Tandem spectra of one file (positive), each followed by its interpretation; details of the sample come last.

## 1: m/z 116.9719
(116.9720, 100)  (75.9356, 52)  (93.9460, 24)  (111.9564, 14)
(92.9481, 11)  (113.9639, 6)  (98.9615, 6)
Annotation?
Reads as inorganic or metal-containing ion. Confidence 0.80. tR 9.8 min.

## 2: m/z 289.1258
(289.1259, 100) [C11H22NaO7+ precursor]  (231.0840, 19) [C8H16NaO6+ (loss of C3H6O)]  (153.0523, 5) [C6H10NaO3+ (loss of C5H12O4)]  (259.1157, 3) [C10H20NaO6+ (loss of CH2O)]
(179.2093, 2)  (214.1162, 2)  (255.1056, 2)
Best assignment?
Best ion formula, uncertain: C11H22NaO7+. Another ion of the same compound would help confirm this. Confidence 0.56. tR 1.0 min.

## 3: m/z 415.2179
(83.0493, 100) [C5H7O+]  (89.0598, 38) [C4H9O2+]  (127.0753, 35) [C7H11O2+]  (87.0442, 29) [C4H7O2+]
(103.0389, 24) [C4H7O3+]  (133.0856, 17) [C6H13O3+]  (113.0596, 11) [C6H9O2+]  (115.0754, 6) [C6H11O2+]
(101.0596, 5) [C5H9O2+]
Identity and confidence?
Best ion formula, uncertain: C17H35O11+. Another ion of the same compound would help confirm this. Confidence 0.60. tR 2.4 min.

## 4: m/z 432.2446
(89.0597, 100) [C4H9O2+]  (133.0859, 48) [C6H13O3+]  (87.0441, 47) [C4H7O2+]  (177.1121, 10) [C8H17O4+]
(415.2534, 10)  (131.0702, 6) [C6H11O3+]  (83.0494, 6) [C5H7O+]  (113.0595, 5) [C6H9O2+]
(175.0952, 4)
What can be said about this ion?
Best ion formula, uncertain: C17H38NO11+. Confidence 0.69. tR 2.4 min.
Possible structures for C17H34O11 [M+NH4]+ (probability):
O=C(O)OCCOCCOCCOCCOCCOCCOCCOCCO 49%
not listed 51%

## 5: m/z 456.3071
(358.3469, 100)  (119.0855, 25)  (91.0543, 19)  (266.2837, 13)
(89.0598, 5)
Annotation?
Small ions: 119.0855 C9H11+, 91.0543 C7H7+, 89.0598 C4H9O2+. Often a marker: 91.0543 (benzyl or tropylium); isomers are possible. Candidate ion formulas, none certain: C25H47NO2PS+ (89% of fragment height). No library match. tR 4.8 min.

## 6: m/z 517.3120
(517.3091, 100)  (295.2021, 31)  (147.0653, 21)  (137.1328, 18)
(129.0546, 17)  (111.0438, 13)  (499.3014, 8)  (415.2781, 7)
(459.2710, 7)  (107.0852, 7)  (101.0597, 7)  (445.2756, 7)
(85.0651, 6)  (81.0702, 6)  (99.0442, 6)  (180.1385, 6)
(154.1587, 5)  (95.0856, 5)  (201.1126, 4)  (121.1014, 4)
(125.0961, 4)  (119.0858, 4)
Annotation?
Precursor loses H2O to 499.3014. Candidate ion formulas, none certain: C25H45N2O9+ (91% of fragment height). If right, neutral C25H44N2O9, [M+H]+. If C25H45N2O9+: peaks explained: 499.3014 C25H43N2O8+, 459.2710 C22H39N2O8+, 295.2021 C16H27N2O3+, 201.1126 C10H17O4+, 180.1385 C11H18NO+, 154.1587 C10H20N+, 147.0653 C6H11O4+, 137.1328 C10H17+, 129.0546 C6H9O3+, 125.0961 C8H13O+, 121.1014 C9H13+, 119.0858 C9H11+, 111.0438 C6H7O2+, 107.0852 C8H11+, 101.0597 C5H9O2+, 99.0442 C5H7O2+, 95.0856 C7H11+, 85.0651 C5H9O+, 81.0702 C6H9+. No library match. tR 4.5 min.

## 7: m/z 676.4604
(89.0598, 100) [C4H9O2+]  (133.0859, 58) [C6H13O3+]  (289.2156, 33) [C19H29O2+]  (87.0442, 26) [C4H7O2+]
(245.1909, 18) [C17H25O+]  (147.0805, 17) [C10H11O+]  (177.1129, 16) [C8H17O4+]  (676.4554, 15) [C35H66NO11+ precursor]
(184.0735, 15) [C9H12O4+•]  (131.0706, 13) [C6H11O3+]  (161.0964, 13) [C11H13O+]  (125.1325, 12) [C9H17+]
(83.0857, 11) [C6H11+]  (227.1284, 11) [C12H19O4+]  (133.0647, 10) [C9H9O+]  (659.4327, 10)
(175.1122, 10) [C12H15O+]  (97.1013, 9) [C7H13+]  (125.0963, 8) [C8H13O+]  (271.2058, 8) [C19H27O+]
(121.1010, 7) [C9H13+]  (93.0701, 7) [C7H9+]
Identity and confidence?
Best ion formula, uncertain: C35H66NO11+. This spectrum alone may not be enough to confirm it. Confidence 0.60. tR 5.9 min.

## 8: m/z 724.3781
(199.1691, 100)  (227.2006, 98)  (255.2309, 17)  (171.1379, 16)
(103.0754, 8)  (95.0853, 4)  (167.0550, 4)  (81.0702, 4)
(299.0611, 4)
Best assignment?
Small ions: 171.1379 C10H19O2+, 103.0754 C5H11O2+. Candidate ion formulas, none certain: C33H58NO16+ (85% of fragment height); C37H55N3NaO10+ (89% of fragment height). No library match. tR 8.5 min.

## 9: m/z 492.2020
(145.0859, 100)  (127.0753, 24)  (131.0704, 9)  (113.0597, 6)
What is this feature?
Candidate ion formulas, none certain: C28H30NO7+ (100% of fragment height). If C28H30NO7+: peaks explained: 145.0859 C7H13O3+, 131.0704 C6H11O3+, 127.0753 C7H11O2+, 113.0597 C6H9O2+. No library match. tR 3.2 min.

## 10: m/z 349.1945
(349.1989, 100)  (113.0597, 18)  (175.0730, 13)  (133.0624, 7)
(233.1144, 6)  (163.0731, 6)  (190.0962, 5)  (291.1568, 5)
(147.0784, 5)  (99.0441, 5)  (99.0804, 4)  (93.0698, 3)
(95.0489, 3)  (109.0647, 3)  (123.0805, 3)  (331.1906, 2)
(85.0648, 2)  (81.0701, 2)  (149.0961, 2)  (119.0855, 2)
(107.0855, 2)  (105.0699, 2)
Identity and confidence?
Small ions: 149.0961 C10H13O+, 123.0805 C8H11O+, 119.0855 C9H11+, 113.0597 C6H9O2+, 109.0647 C7H9O+, 107.0855 C8H11+, 105.0699 C8H9+, 99.0804 C6H11O+, 99.0441 C5H7O2+, 93.0698 C7H9+, 85.0648 C5H9O+, 81.0701 C6H9+. Formula: undetermined. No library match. tR 4.1 min.

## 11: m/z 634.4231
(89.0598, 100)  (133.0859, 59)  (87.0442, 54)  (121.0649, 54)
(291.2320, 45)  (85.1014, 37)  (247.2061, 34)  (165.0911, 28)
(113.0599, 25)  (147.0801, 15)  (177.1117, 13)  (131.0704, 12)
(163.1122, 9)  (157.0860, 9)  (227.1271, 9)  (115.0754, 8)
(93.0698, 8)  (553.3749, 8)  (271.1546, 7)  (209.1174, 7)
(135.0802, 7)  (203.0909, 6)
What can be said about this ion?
Small ions: 163.1122 C11H15O+, 157.0860 C8H13O3+, 133.0859 C6H13O3+, 131.0704 C6H11O3+, 121.0649 C8H9O+, 115.0754 C6H11O2+, 113.0599 C6H9O2+, 93.0698 C7H9+, 89.0598 C4H9O2+, 87.0442 C4H7O2+, 85.1014 C6H13+. Often a marker: 133.0859 (polyethylene glycol unit), 89.0598 (polyethylene glycol unit); isomers are possible. Formula: undetermined. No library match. tR 6.0 min.

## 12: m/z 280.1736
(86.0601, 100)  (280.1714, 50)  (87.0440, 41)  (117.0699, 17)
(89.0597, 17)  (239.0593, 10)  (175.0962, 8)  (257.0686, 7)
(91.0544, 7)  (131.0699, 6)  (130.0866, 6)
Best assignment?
Small ions: 117.0699 C9H9+, 91.0544 C7H7+, 89.0597 C4H9O2+, 87.0440 C4H7O2+, 86.0601 C4H8NO+. Often a marker: 89.0597 (polyethylene glycol unit); isomers are possible. Formula: undetermined. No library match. tR 1.4 min.

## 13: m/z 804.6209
(89.0599, 100)  (133.0857, 37)  (85.1014, 33) [C6H13+]  (121.0648, 19) [C8H9O+]
(147.0806, 18) [C10H11O+]  (135.0806, 17) [C9H11O+]  (149.0964, 15) [C10H13O+]  (87.0441, 11) [C4H7O2+]
(291.2326, 9) [C19H31O2+]  (177.1124, 9)  (661.4489, 7)  (417.3749, 7)
(691.8665, 6)  (713.8751, 6)  (177.1275, 6) [C12H17O+]  (736.7686, 6)
(105.0703, 5) [C8H9+]  (105.1182, 5)  (78.8786, 4)
Identity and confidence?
Tentatively CCCCCCCCCCCCCCCCCCc1ccc(OCCOCCOCCOCCOCCOCCOCCOCCOCCOCCO)cc1 or a related isomer (C44H82O11, [M+NH4]+). Confidence 0.51. tR 8.5 min.
Possible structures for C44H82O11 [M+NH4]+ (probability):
CCCCCCCCCCCCCCCCCCc1ccc(OCCOCCOCCOCCOCCOCCOCCOCCOCCOCCO)cc1 32%
not listed 68%

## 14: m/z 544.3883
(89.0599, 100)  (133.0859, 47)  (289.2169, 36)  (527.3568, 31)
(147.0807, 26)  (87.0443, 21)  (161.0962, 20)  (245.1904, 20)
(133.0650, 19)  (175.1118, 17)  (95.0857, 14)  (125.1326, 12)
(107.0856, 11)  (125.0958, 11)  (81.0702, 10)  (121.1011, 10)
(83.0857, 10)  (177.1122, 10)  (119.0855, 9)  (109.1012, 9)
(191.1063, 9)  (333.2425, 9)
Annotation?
Small ions: 133.0859 C6H13O3+, 125.1326 C9H17+, 121.1011 C9H13+, 119.0855 C9H11+, 109.1012 C8H13+, 107.0856 C8H11+, 95.0857 C7H11+, 89.0599 C4H9O2+, 87.0443 C4H7O2+, 83.0857 C6H11+, 81.0702 C6H9+. Often a marker: 133.0859 (polyethylene glycol unit), 89.0599 (polyethylene glycol unit); isomers are possible. Formula: undetermined. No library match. tR 6.0 min.

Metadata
Source given for the study: Homo sapiens
Mass spectrometer: Q Exactive
Preparation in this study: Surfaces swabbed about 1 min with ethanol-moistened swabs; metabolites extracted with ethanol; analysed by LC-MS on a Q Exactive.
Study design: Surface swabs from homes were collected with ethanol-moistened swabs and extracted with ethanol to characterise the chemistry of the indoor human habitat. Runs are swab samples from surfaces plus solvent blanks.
Setting: house
Extract: ethanol
Material: surface swab
Project: Homechem LCMS data
Repository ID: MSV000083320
